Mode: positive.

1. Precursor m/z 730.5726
[55.0550,0.123] C4H7+; [57.0706,0.412] C4H9+; [67.0549,0.524] C5H7+; [69.0705,0.323] C5H9+; [71.0861,0.337] C5H11+; [79.0547,0.102] C6H7+; [81.0704,0.886] C6H9+; [83.0860,0.462] C6H11+; [85.1016,0.240] C6H13+; [91.0545,0.047] C7H7+; [93.0703,0.151] C7H9+; [95.0859,1.000] C7H11+; [97.1015,0.432] C7H13+; [107.0858,0.126] C8H11+; [109.1015,0.584] C8H13+; [111.1171,0.138] C8H15+; [119.0860,0.051] C9H11+; [121.1014,0.175] C9H13+; [123.1170,0.390] C9H15+; [133.1013,0.120] C10H13+; [135.1168,0.132] C10H15+; [137.1325,0.150] C10H17+; [147.1168,0.070] C11H15+; [149.1327,0.079] C11H17+; [151.1481,0.083] C11H19+; [161.1323,0.060] C12H17+; [163.1480,0.081] C12H19+; [175.1477,0.064]; [184.0733,0.171] C5H15NO4P+; [235.2423,0.050] C17H31+; [263.2367,0.149]; [306.2788,0.129]; [327.2886,0.092]; [337.2733,0.066]; [339.2888,0.181]; [589.5192,0.732] C38H69O4+
Interpretation: Likely the lipid PE O-36:2 (C41H80NO7P, [M+H]+). Retention 1347 s.

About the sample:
Source: Caenorhabditis elegans
MS platform: Q Exactive HF
Genotype: wild type (N2)
Method: MS2 acquisition: top5
Material: worm body (endo-metabolome)
Data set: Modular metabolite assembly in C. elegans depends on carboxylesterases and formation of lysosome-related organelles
